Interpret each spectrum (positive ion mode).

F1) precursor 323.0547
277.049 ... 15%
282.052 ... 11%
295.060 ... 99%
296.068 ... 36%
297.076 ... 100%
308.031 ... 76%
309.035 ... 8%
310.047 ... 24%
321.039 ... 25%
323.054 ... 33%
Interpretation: Not annotated.

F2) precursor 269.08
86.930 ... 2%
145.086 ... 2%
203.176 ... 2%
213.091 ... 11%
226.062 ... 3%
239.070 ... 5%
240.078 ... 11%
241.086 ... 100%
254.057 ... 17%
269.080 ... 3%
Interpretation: Not annotated.

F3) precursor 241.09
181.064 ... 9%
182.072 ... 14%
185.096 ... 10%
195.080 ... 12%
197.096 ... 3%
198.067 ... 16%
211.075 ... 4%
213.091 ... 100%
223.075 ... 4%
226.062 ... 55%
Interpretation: Likely calcium adduct ion: CaC14H17O+.

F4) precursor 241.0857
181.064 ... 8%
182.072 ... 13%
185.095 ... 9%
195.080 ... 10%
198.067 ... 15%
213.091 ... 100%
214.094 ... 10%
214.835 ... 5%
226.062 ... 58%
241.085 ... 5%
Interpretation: Unassigned.

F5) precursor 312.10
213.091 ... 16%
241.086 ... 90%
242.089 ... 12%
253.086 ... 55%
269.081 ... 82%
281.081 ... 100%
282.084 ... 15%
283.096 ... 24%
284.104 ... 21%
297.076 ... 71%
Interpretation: Likely metal adduct ion.

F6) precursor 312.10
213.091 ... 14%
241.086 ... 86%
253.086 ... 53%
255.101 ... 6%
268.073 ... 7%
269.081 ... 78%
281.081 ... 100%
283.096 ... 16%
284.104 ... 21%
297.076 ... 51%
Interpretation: Likely metal adduct ion.

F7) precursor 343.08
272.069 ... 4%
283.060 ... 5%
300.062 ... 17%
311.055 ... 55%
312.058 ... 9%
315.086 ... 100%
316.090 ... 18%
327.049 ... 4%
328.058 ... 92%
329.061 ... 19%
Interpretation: Unassigned.

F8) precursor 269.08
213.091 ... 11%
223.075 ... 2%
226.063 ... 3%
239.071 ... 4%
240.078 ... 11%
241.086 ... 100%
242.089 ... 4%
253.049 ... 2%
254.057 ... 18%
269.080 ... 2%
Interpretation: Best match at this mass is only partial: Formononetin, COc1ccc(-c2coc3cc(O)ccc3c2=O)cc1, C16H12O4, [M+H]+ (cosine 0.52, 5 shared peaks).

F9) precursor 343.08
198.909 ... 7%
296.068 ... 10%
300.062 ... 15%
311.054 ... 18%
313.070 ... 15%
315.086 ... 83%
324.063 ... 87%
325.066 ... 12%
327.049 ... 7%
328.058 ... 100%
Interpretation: Not annotated.

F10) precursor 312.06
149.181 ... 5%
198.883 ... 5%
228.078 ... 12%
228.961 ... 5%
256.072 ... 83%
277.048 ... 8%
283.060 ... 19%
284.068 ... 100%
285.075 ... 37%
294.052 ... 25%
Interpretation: Unassigned.

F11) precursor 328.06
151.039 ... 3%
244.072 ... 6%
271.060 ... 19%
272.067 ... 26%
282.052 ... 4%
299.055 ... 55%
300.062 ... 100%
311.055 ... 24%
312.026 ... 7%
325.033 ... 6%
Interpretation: Unassigned.

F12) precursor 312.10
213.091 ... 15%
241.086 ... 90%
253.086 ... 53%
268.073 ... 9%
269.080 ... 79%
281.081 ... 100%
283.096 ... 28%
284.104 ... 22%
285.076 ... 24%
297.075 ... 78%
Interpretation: Likely metal adduct ion.

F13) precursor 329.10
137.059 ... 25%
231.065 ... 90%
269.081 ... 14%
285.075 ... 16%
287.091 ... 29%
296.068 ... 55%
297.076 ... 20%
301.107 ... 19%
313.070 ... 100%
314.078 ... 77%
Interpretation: Not annotated.

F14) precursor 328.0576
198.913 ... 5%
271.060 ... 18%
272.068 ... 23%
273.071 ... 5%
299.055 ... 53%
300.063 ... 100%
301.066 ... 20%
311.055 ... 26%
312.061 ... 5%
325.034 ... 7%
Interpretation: No confident match or formula.

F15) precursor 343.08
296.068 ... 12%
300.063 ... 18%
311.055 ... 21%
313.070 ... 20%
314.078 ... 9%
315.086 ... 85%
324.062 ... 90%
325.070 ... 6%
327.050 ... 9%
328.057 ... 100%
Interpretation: Not annotated.

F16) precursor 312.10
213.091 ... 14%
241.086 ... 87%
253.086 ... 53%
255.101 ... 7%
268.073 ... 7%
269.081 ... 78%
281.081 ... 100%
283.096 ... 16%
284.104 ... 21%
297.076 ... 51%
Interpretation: Likely metal adduct ion.

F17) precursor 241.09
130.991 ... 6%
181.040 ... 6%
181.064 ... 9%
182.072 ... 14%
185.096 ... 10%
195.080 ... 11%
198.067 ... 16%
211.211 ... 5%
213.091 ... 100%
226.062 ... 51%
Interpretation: Likely calcium adduct ion: CaC14H17O+.

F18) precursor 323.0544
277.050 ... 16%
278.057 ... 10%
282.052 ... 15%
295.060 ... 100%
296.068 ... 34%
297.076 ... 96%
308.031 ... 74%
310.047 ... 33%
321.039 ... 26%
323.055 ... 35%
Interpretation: Unassigned.

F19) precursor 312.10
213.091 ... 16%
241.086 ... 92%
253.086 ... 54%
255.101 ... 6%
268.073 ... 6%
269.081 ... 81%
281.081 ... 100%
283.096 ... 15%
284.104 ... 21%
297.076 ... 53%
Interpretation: Likely metal adduct ion.

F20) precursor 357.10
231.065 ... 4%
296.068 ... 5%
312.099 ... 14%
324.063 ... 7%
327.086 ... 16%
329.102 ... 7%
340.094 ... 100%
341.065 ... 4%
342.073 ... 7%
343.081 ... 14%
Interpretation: No annotation.

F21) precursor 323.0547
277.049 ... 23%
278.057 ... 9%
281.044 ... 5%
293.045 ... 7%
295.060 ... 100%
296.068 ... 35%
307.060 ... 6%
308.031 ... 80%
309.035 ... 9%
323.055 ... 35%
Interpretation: Unassigned.

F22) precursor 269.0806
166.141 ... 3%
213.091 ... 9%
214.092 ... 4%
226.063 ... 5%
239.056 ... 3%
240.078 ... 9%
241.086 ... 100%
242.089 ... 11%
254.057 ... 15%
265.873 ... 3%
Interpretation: Unassigned.

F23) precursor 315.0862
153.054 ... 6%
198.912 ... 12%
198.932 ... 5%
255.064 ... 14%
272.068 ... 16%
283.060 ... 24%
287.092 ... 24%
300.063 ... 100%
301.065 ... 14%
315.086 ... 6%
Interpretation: No annotation.

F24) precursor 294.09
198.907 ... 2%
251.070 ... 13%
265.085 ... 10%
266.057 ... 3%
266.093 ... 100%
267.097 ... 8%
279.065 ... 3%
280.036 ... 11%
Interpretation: Unassigned.

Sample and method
Acquired on: LTQ Orbitrap
Sample metadata: material: polyphenol standard compound; run type: standard; extract: 75% methanol with 0.1% formic acid
Title: MSn study of polyphenol standards
Repository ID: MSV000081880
